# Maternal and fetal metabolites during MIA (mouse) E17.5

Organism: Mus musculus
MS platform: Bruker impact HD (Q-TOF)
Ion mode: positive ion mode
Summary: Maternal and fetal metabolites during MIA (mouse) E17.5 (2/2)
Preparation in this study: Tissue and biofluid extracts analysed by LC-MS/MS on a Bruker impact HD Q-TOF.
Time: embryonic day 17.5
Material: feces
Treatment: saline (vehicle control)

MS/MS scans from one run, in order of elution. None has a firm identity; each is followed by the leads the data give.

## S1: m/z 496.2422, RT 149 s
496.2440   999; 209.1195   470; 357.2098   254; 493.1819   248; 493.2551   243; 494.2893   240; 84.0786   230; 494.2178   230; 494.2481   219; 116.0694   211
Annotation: Low-mass fragments fit 116.0694 C5H10NO2+. No confident formula. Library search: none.

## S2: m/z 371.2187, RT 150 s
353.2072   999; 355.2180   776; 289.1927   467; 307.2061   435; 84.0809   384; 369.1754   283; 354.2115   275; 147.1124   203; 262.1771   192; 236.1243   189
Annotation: Losses from the precursor: H2O to 353.2072. Low-mass fragments fit 84.0809 C5H10N+. Often a marker: 84.0809 (lysine or pipecolate immonium); isomers are possible. No confident formula. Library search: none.

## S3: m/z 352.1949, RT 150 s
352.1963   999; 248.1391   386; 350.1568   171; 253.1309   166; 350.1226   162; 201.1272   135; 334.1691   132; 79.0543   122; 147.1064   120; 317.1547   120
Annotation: Low-mass fragments fit 79.0543 C6H7+. No confident formula. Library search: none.

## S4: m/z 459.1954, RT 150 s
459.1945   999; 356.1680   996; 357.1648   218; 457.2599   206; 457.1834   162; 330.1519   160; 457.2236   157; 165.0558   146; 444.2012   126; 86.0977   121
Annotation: Losses from the precursor: C5H7NO3 to 330.1519. No confident formula. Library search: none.

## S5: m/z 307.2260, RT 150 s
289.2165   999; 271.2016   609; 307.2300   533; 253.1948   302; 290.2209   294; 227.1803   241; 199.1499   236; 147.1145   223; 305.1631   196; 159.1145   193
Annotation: Losses from the precursor: 3 H2O to 253.1948. No confident formula. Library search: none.

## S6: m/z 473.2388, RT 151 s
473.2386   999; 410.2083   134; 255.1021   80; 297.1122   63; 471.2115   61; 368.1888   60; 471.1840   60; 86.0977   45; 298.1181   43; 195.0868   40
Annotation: No confident formula. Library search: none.

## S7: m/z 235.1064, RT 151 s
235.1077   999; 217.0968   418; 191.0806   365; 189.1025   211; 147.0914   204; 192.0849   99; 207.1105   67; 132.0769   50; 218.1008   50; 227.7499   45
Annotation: Tentatively 4-(2-hydroxyethyl)-6,7-dimethyl-1H-quinoxaline-2,3-dione, Cc1cc2[nH]c(=O)c(=O)n(CCO)c2cc1C (C12H14N2O3, [M+H]+). Confidence 0.52.
Assigned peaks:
235.1077 C12H15N2O3+ (precursor)
217.0968 C12H13N2O2+ (loss of H2O)
207.1105 C11H15N2O2+ (loss of CO)
191.0806 C10H11N2O2+ (loss of C2H4O)
189.1025 C11H13N2O+ (loss of CH2O2)
147.0914 C9H11N2+ (loss of C3H4O3)
Possible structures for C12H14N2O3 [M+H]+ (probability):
52% 4-(2-hydroxyethyl)-6,7-dimethyl-1H-quinoxaline-2,3-dione, Cc1cc2[nH]c(=O)c(=O)n(CCO)c2cc1C
48% other

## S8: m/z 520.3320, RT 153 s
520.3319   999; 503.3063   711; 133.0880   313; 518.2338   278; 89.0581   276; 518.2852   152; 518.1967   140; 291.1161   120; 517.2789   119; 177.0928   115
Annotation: Ion formula probably C22H50NO12+. A better scan would help confirm this.

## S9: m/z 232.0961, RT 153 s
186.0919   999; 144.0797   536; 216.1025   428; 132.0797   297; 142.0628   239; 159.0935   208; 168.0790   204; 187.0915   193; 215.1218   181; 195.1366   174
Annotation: Ion C13H14NO3+, likely [M+H]+ of C13H13NO3; structure open.

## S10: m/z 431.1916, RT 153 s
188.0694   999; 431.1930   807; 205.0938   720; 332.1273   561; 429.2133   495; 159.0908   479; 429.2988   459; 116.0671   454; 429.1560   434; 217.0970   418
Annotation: Ion formula probably C21H27N4O6+. Confidence 0.58.
Assigned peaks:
431.1930 C21H27N4O6+ (precursor)
332.1273 C19H16N4O2+•
217.0970 C12H13N2O2+
188.0694 C11H10NO2+
159.0908 C10H11N2+

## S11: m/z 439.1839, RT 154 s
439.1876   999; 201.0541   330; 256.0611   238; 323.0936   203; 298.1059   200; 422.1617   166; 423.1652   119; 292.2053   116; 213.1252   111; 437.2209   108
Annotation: Candidate ion formulas, none certain: C24H27N2O6+ (69% of fragment height). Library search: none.

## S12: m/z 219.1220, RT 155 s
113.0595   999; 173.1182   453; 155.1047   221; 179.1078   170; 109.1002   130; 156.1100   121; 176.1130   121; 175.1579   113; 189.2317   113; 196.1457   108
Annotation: Ion C10H19O5+, likely [M+H]+ of C10H18O5; structure open.

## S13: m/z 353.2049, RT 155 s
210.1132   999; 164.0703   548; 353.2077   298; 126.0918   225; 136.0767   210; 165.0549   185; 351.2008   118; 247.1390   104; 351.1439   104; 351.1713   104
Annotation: Ion formula probably C16H30N2NaO5+. Another ion of the same compound would help confirm this.

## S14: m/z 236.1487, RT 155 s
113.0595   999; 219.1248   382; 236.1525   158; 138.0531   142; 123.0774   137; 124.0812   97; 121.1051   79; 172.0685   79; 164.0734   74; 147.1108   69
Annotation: Composition C10H22NO5+; not identified further. A better scan would help confirm this. Confidence 0.90.
Assigned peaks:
113.0595 C6H9O2+ (loss of C4H13NO3)

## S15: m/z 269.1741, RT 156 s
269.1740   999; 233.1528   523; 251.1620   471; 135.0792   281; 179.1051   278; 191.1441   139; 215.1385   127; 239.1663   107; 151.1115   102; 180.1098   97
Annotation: Ion C15H25O4+, likely [M+H]+ of C15H24O4; structure open. Confidence 0.84.
Assigned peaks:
269.1740 C15H25O4+ (precursor)
251.1620 C15H23O3+ (loss of H2O)
233.1528 C15H21O2+ (loss of 2 H2O)
179.1051 C11H15O2+ (loss of C4H10O2)
151.1115 C10H15O+ (loss of C5H10O3)
135.0792 C9H11O+ (loss of C6H14O3)

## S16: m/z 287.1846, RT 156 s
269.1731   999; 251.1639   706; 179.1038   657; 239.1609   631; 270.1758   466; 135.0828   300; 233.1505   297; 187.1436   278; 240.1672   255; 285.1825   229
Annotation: Ion formula probably C15H27O5+. Some main peaks are unassigned, so the spectrum may be mixed.

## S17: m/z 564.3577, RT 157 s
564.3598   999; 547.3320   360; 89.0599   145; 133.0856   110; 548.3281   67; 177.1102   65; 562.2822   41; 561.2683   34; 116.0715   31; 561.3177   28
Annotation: Likely dodecaethylene glycol, OCCOCCOCCOCCOCCOCCOCCOCCOCCOCCOCCOCCO (C24H50O13, [M+NH4]+). Confidence 0.86.
Assigned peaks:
564.3598 C24H54NO13+ (precursor)
548.3281 C23H50NO13+ (loss of CH4)
547.3320 C24H51O13+ (loss of NH3)
177.1102 C8H17O4+ (piece *CCOCCOCCOCCO)
133.0856 C6H13O3+ (piece *CCOCCOCCO)
89.0599 C4H9O2+ (piece *CCOCCO)
Possible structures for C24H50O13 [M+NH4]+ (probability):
86% dodecaethylene glycol, OCCOCCOCCOCCOCCOCCOCCOCCOCCOCCOCCOCCO
14% other

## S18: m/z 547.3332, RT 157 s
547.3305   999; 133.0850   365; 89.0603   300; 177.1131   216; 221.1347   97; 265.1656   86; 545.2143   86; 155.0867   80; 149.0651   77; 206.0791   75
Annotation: Ion formula probably C24H51O13+. Another ion of the same compound would help confirm this.

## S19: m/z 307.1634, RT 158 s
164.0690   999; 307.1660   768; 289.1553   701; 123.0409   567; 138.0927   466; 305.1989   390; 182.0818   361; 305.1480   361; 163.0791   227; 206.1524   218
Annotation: Ion formula probably C16H23N2O4+. A better scan would help confirm this.

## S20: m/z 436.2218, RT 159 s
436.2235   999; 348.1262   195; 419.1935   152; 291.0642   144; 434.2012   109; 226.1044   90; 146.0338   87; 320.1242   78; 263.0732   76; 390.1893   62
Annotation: Ion formula probably C25H30N3O4+.

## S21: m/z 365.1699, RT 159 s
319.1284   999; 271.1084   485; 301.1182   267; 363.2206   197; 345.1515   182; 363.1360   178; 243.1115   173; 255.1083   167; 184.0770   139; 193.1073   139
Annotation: Ion formula probably C18H25N2O6+. Confidence 0.60.
Assigned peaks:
319.1284 C16H19N2O5+ (loss of C2H6O)
301.1182 C16H17N2O4+ (loss of C2H8O2)
271.1084 C15H15N2O3+ (loss of C3H10O3)
255.1083 C12H17NO5+•
243.1115 C14H15N2O2+ (loss of C4H10O4)
193.1073 C8H17O5+ (loss of C10H8N2O)

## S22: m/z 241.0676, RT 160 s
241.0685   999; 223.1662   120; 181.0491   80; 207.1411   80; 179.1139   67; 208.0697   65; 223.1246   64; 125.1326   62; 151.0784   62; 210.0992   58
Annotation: Ion formula probably C9H14NaO6+. A better scan would help confirm this.

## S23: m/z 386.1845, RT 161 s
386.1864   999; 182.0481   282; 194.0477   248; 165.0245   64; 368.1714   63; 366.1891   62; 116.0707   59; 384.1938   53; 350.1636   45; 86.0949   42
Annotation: Losses from the precursor: H2O to 368.1714, 2 H2O to 350.1636. Low-mass fragments fit 116.0707 C5H10NO2+, 86.0949 C5H12N+. Often a marker: 86.0949 (leucine or isoleucine immonium); isomers are possible. No confident formula. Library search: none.

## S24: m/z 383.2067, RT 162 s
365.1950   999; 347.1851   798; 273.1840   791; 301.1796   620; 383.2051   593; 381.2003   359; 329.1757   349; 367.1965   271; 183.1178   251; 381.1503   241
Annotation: Losses from the precursor: H2O to 365.1950, 2 H2O to 347.1851, 3 H2O to 329.1757. No confident formula. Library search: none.

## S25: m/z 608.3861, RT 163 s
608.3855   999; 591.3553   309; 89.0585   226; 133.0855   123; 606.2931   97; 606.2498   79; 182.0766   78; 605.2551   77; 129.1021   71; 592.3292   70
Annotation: Losses from the precursor: NH3 to 591.3553. Low-mass fragments fit 129.1021 C6H13N2O+, 89.0585 C4H9O2+. Often a marker: 89.0585 (polyethylene glycol unit); isomers are possible. No confident formula. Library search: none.

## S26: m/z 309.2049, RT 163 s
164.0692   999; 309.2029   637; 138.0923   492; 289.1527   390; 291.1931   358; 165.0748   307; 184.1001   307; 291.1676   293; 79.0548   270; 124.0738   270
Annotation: Ion formula probably C18H29O4+. This spectrum alone may not be enough to confirm it. Some main peaks are unassigned, so the spectrum may be mixed.

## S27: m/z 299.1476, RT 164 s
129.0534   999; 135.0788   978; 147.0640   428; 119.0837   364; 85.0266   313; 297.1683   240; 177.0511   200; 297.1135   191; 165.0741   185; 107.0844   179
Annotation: Ion formula probably C15H23O6+.

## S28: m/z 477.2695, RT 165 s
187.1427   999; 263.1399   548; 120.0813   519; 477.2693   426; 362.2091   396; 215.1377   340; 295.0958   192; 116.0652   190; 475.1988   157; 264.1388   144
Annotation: Ion formula probably C24H37N4O6+. Confidence 0.83.
Assigned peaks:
477.2693 C24H37N4O6+ (precursor)
215.1377 C10H19N2O3+
187.1427 C9H19N2O2+
120.0813 C8H10N+
Possible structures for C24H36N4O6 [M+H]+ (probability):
5% CCC(C)C(NC(=O)C(N)C(C)O)C(=O)NC(Cc1ccccc1)C(=O)N1CCCC1C(=O)O (in silico)
4% CC(C)CC(NC(=O)C(N)C(C)O)C(=O)NC(Cc1ccccc1)C(=O)N1CCCC1C(=O)O (in silico)
3% CNCCCCC(NC(=O)C(C)O)C(=O)NC(Cc1ccccc1)C(=O)N1CCCC1C(=O)O (in silico)
88% other

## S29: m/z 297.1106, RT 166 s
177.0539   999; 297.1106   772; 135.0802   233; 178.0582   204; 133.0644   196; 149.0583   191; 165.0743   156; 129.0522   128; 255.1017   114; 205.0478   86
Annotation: Ion C18H17O4+, likely [M+H]+ of C18H16O4; structure open. Confidence 0.71.
Assigned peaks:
297.1106 C18H17O4+ (precursor)
255.1017 C16H15O3+ (loss of C2H2O)
205.0478 C11H9O4+ (loss of C7H8)
177.0539 C10H9O3+ (loss of C8H8O)
149.0583 C9H9O2+ (loss of C9H8O2)
135.0802 C9H11O+ (loss of C9H6O3)
133.0644 C9H9O+ (loss of C9H8O3)
Possible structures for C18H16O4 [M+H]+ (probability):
7% C=CCc1ccc2c(c1O)C(=O)CC(c1ccccc1O)O2
6% COc1cc(C=CC(=O)C=C(O)c2ccccc2)ccc1O
87% other

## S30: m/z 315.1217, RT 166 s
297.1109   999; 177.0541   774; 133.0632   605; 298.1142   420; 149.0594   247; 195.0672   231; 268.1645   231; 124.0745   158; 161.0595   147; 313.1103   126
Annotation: Ion C18H19O5+, likely [M+H]+ of C18H18O5; structure open. Confidence 0.82.
Assigned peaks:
297.1109 C18H17O4+ (loss of H2O)
177.0541 C10H9O3+ (loss of C8H10O2)
161.0595 C10H9O2+ (loss of C8H10O3)
149.0594 C9H9O2+ (loss of C9H10O3)
133.0632 C9H9O+ (loss of C9H10O4)

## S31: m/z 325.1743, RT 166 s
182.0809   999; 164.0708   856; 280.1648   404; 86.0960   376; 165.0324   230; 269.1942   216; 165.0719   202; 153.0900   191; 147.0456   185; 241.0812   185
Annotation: Ion formula probably C16H25N2O5+. This spectrum alone may not be enough to confirm it.

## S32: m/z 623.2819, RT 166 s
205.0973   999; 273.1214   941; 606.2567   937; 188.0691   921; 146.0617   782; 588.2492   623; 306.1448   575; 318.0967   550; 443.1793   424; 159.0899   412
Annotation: Losses from the precursor: NH3 to 606.2567. No confident formula. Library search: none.

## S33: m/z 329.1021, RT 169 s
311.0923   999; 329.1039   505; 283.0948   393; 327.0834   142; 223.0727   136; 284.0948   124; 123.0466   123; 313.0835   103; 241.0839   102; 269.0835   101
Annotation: Losses from the precursor: H2O to 311.0923, CH2O2 to 283.0948. No confident formula. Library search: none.

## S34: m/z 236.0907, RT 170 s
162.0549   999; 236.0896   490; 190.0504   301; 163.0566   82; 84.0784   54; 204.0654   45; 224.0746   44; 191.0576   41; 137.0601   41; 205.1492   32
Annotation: Ion formula probably C12H14NO4+. This spectrum alone may not be enough to confirm it. Confidence 0.68.
Assigned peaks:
236.0896 C12H14NO4+ (precursor)
204.0654 C11H10NO3+ (loss of CH4O)
162.0549 C9H8NO2+ (loss of C3H6O2)
137.0601 C8H9O2+ (loss of C4H5NO2)
